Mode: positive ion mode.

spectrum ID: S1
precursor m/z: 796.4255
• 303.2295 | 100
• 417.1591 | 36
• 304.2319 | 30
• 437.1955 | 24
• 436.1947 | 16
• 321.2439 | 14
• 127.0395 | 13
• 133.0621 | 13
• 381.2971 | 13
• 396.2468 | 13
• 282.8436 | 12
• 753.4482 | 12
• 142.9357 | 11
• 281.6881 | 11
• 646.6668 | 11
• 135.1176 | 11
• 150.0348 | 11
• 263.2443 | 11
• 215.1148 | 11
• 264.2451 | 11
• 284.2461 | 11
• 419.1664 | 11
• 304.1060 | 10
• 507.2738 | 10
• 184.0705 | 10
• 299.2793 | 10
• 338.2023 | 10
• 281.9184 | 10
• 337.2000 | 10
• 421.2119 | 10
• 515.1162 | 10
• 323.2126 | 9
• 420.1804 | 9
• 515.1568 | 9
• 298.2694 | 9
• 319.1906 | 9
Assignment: Ion formula probably C45H58N5O8+. This scan alone may not settle the call. Elutes at 5.4 min.
Peak formulas, by exact mass: 127.0395: C6H7O3+; 135.1176: C10H15+; 184.0705: C7H10N3O3+; 263.2443: C12H31N4O2+; 299.2793: C16H35N4O+; 304.1060: C18H14N3O2+; 321.2439: C20H33O3+; 323.2126: C21H27N2O+; 338.2023: C12H28N5O6+; 417.1591: C28H21N2O2+; 421.2119: C25H29N2O4+; 515.1162: C26H19N4O8+; 515.1568: C27H23N4O7+

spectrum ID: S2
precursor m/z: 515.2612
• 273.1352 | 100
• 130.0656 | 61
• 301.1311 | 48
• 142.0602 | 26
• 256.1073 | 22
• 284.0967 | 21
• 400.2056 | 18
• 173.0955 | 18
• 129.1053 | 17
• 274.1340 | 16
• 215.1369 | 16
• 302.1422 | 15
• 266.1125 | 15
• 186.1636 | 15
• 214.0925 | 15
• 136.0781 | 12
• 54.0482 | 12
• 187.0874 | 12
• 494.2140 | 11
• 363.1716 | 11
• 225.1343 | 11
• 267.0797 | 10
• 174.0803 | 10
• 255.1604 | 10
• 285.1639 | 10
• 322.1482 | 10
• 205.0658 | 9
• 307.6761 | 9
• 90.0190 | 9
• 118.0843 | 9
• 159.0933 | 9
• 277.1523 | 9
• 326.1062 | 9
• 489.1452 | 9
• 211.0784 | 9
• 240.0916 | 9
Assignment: Ion formula probably C25H35N6O6+. Elutes at 3.4 min.
Peak formulas, by exact mass: 90.0190: C2H4NO3+; 130.0656: C9H8N+; 142.0602: C5H8N3O2+; 173.0955: C12H13O+; 187.0874: C11H11N2O+; 205.0658: C15H9O+; 214.0925: C7H12N5O3+; 256.1073: C14H14N3O2+; 266.1125: C12H16N3O4+; 267.0797: C20H11O+; 273.1352: C14H17N4O2+; 274.1340: C18H16N3+; 302.1422: C20H18N2O+•; 363.1716: C22H23N2O3+; 400.2056: C16H28N6O6+•

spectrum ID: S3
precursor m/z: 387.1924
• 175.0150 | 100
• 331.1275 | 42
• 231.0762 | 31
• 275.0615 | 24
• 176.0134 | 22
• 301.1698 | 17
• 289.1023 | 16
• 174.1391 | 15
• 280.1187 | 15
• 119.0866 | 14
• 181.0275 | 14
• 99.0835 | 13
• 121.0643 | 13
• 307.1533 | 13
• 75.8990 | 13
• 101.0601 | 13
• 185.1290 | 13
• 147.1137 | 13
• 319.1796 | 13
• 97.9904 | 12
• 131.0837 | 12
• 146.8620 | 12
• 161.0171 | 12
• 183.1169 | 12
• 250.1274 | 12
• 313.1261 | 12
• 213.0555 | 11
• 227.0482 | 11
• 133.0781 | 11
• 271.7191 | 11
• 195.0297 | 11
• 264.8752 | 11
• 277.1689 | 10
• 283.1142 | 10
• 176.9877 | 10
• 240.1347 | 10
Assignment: Ion formula probably C21H27N2O5+. This scan alone may not settle the call. Elutes at 5.5 min.

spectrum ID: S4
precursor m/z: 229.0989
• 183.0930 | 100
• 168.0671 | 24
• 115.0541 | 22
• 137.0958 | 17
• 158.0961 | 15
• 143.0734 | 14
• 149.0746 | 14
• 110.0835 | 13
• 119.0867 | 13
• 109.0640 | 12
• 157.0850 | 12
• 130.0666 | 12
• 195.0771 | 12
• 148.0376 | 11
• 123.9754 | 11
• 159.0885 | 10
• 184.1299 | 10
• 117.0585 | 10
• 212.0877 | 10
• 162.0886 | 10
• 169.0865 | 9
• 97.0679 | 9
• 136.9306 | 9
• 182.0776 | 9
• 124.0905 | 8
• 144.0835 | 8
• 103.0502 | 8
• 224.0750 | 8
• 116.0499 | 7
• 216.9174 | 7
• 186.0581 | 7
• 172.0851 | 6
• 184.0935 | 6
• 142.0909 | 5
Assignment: Ion formula C13H13N2O2+; adduct and structure open. This scan alone may not settle the call. Elutes at 2.8 min.

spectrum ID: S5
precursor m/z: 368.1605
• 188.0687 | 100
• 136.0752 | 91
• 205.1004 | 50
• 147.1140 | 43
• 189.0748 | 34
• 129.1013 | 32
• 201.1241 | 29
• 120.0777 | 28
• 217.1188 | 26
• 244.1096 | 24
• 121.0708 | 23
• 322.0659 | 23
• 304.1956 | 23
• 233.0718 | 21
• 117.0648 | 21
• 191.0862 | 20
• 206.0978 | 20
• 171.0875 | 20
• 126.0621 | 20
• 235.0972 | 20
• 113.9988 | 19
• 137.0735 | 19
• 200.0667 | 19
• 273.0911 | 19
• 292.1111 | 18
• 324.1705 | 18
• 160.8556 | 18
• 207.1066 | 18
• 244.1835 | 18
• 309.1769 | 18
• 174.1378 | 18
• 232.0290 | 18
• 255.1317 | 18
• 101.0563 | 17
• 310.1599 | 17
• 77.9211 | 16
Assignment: C20H22N3O4+; most likely C20H21N3O4 as [M+H]+. No structure assigned. Elutes at 3.1 min.

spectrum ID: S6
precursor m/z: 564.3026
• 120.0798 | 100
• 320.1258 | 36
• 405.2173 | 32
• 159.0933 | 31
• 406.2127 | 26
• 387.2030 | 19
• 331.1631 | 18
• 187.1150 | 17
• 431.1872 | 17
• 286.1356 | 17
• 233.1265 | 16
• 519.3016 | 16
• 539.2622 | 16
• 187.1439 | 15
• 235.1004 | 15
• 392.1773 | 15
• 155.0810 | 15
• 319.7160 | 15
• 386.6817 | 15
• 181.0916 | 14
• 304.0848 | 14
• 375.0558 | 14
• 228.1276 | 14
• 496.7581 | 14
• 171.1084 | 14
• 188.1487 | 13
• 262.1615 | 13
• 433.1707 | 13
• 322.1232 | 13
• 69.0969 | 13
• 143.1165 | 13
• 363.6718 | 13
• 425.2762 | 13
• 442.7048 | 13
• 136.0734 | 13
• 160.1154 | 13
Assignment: Ion formula probably C27H42N5O8+. This scan alone may not settle the call. Elutes at 3.6 min.
Peak formulas, by exact mass: 120.0798: C8H10N+; 155.0810: C7H11N2O2+; 187.1439: C9H19N2O2+; 235.1004: C16H13NO+•; 286.1356: C7H20N5O7+; 322.1232: C11H20N3O8+; 392.1773: C14H26N5O8+; 405.2173: C25H29N2O3+; 406.2127: C24H28N3O3+; 425.2762: C21H37N4O5+; 433.1707: C20H25N4O7+; 519.3016: C26H41N5O6+•

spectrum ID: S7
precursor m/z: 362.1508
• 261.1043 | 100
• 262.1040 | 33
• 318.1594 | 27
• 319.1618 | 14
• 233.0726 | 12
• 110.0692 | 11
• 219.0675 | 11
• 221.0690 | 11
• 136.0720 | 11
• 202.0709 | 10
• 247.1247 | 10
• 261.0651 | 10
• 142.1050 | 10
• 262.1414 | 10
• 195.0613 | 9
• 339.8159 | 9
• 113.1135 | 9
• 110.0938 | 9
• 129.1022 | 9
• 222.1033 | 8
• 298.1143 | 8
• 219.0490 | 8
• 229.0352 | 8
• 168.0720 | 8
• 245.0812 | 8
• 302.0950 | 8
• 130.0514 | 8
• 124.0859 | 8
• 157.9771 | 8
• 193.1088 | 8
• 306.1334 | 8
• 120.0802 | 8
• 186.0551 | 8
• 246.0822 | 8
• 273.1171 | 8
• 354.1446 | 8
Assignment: Tentatively Levofloxacin, CC1COc2c(N3CCN(C)CC3)c(F)cc3c(=O)c(C(=O)O)cn1c23 (C18H20FN3O4, [M+H]+). Class: Quinolines and derivatives. Elutes at 3.1 min.
Ranked candidates for C18H20FN3O4 [M+H]+: Levofloxacin, CC1COc2c(N3CCN(C)CC3)c(F)cc3c(=O)c(C(=O)O)cn1c23, p=0.61; COc1c(N2CCNCC2)c(F)cc2c(=O)c(C(=O)O)cn(C3CC3)c12, p=0.09; CC1COc2c(F)c(N3CCN(C)CC3)cc3c(=O)c(C(=O)O)cn1c23, p=0.04; CC1CNCCN1c1c(F)cc2c(=O)c(C(=O)O)cn(C3CC3)c2c1O (in silico), p=0.03; something else, p=0.23
Peak formulas, by exact mass: 120.0802: C8H10N+; 124.0859: C6H10N3+; 129.1022: C6H13N2O+; 136.0720: C3H10N3O3+; 195.0613: C14H8F+; 221.0690: C11H11NO4+•; 233.0726: C12H10FN2O2+; 245.0812: C14H13O4+; 247.1247: C14H16FN2O+; 261.0651: C13H10FN2O3+; 261.1043: C14H14FN2O2+; 318.1594: C17H21FN3O2+

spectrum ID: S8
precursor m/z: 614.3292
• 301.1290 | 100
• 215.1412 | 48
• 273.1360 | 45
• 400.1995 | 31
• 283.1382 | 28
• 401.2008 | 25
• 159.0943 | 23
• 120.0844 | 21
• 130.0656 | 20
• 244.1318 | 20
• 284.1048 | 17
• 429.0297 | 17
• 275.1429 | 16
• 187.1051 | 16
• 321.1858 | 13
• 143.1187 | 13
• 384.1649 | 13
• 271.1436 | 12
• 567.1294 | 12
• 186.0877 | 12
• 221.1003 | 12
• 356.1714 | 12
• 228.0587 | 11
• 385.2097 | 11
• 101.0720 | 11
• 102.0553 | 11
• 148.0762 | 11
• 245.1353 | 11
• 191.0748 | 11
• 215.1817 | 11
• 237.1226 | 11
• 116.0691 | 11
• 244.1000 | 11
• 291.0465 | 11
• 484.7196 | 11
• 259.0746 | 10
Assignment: Fragments with one fitting formula: 143.1187 C7H15N2O+, 130.0656 C9H8N+, 102.0553 C4H8NO2+. Elutes at 3.6 min.

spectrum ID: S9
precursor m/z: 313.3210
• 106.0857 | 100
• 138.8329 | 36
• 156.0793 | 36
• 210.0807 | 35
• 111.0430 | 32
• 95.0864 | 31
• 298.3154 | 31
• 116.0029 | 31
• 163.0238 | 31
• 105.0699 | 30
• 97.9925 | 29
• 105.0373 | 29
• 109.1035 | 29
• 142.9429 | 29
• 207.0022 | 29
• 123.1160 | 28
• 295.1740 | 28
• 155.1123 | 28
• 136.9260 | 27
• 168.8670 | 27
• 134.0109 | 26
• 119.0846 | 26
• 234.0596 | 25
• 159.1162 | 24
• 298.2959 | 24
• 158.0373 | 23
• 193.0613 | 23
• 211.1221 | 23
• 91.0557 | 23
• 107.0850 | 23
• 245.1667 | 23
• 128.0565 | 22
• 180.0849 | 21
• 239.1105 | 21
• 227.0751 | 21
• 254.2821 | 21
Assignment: Fragments with one fitting formula: 107.0850 C8H11+, 106.0857 C4H12NO2+, 105.0699 C8H9+, 95.0864 C7H11+. Elutes at 5.7 min.

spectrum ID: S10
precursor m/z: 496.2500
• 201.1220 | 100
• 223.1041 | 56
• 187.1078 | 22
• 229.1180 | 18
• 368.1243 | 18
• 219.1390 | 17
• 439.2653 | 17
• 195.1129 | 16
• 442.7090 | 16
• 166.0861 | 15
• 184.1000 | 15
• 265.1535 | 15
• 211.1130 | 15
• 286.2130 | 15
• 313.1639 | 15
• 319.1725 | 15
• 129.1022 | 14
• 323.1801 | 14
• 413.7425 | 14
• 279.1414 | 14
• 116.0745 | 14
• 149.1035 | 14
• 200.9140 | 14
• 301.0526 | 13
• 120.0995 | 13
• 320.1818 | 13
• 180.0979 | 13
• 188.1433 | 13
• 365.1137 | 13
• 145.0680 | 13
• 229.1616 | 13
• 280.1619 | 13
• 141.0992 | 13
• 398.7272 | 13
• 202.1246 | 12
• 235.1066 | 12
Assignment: Ranked ion formulas (unconfirmed): C20H38N3O11+ (score 0.09, explains 78%). Elutes at 3.2 min.

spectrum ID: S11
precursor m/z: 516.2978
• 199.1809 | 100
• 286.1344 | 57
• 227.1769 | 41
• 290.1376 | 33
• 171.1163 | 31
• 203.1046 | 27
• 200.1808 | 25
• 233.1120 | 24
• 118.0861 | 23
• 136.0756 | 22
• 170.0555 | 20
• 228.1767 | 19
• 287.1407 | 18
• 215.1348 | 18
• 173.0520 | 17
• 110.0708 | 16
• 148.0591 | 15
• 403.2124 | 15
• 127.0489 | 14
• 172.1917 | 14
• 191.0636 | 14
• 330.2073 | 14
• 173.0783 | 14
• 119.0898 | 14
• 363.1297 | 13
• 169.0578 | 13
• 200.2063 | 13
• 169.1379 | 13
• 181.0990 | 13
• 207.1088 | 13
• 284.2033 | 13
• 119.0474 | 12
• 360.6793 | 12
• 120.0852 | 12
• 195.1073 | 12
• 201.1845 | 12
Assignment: Fragments with one fitting formula: 171.1163 C13H15+, 118.0861 C5H12NO2+, 110.0708 C5H8N3+. Elutes at 3.1 min.

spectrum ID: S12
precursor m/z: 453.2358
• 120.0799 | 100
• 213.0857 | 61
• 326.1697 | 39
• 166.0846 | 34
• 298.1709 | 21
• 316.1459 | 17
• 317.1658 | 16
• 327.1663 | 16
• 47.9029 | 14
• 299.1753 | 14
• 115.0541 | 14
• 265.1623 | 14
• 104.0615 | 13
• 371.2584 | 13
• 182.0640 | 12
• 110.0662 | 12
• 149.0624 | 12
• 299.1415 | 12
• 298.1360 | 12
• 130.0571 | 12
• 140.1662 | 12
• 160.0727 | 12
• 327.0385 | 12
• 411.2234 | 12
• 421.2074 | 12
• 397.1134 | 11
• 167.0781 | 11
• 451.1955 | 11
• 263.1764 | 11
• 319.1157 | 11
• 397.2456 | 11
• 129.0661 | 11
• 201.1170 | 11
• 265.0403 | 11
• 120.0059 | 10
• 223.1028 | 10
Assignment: Neutral losses: CH4O to 421.2074, C2H2O to 411.2234. Fragments with one fitting formula: 120.0799 C8H10N+, 115.0541 C9H7+. Elutes at 4.1 min.

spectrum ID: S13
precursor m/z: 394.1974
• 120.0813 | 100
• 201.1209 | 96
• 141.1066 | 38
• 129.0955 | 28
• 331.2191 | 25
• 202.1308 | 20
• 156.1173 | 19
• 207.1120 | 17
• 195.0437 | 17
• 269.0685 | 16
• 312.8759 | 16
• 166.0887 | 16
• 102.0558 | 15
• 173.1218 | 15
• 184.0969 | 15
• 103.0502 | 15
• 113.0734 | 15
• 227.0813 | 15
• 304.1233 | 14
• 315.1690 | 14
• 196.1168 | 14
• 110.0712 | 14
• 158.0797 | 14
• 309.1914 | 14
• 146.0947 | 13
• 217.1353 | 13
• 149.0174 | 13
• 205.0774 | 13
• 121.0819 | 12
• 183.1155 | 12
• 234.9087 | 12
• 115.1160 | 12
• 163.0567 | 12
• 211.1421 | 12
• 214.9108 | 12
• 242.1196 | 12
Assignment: C19H28N3O6+; most likely C19H27N3O6 as [M+H]+. No structure assigned. Elutes at 3.5 min.

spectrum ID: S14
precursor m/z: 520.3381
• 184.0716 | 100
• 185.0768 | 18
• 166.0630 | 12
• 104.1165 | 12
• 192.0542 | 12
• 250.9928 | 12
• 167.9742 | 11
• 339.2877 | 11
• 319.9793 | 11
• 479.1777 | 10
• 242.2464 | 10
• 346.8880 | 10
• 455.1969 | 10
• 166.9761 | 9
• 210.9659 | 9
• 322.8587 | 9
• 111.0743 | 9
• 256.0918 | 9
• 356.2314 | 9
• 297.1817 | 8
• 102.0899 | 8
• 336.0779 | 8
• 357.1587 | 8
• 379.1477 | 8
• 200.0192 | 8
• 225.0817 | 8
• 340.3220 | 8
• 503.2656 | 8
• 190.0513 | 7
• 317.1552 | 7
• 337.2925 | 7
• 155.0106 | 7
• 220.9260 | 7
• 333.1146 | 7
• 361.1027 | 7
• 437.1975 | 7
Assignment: Tentatively the lipid LPC 18:2 (C26H50NO7P, [M+H]+). Elutes at 5.9 min.
Peak formulas, by exact mass: 155.0106: C3H8O5P+; 166.0630: C5H13NO3P+; 184.0716: C9H12O4+•; 242.2464: C15H32NO+; 297.1817: C13H30O5P+; 339.2877: C21H39O3+; 340.3220: C21H42NO2+

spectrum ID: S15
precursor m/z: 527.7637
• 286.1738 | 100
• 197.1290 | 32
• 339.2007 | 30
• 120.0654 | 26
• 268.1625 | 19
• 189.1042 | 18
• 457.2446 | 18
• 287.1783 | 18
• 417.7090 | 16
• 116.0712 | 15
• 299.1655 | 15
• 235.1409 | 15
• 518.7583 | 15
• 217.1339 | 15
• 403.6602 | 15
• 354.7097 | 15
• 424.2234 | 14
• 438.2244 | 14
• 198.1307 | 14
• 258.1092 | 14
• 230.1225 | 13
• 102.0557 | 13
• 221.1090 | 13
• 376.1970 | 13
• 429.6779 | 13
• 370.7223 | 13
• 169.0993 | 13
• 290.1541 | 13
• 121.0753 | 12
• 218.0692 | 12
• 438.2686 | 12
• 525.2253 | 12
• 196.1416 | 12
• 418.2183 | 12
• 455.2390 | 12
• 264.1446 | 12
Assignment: Fragments with one fitting formula: 121.0753 C7H9N2+, 120.0654 C4H10NO3+, 116.0712 C5H10NO2+, 102.0557 C4H8NO2+. Elutes at 3.0 min.

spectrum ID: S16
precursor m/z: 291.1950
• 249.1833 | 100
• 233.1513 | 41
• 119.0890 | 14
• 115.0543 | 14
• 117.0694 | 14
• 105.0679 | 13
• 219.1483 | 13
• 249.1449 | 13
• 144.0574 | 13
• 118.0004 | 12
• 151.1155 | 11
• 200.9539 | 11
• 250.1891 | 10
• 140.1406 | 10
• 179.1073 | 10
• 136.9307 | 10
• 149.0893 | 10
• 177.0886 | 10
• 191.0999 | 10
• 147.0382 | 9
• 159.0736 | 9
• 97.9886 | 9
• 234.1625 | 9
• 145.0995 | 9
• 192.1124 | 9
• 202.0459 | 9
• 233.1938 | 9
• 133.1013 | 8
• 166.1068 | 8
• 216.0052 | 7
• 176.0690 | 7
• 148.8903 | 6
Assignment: C18H27O3+; most likely C18H26O3 as [M+H]+. No structure assigned. Elutes at 6.0 min.
Ranked candidates for C18H26O3 [M+H]+: Inocoterone acetate, CCC1=C2CCC3(C)C(OC(C)=O)CCC3C2CCC1=O, p=0.31; something else, p=0.69
Peak formulas, by exact mass: 115.0543: C9H7+; 117.0694: C9H9+; 133.1013: C10H13+; 144.0574: C10H8O+•; 179.1073: C11H15O2+; 249.1833: C16H25O2+

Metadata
Study organism: Pseudomonas aeruginosa group
Mass spectrometer: maXis
This injection: health: cystic fibrosis; material: sputum culture in artificial CF medium; setting: pH 6.5
Study: WinCF pH Experiments
MassIVE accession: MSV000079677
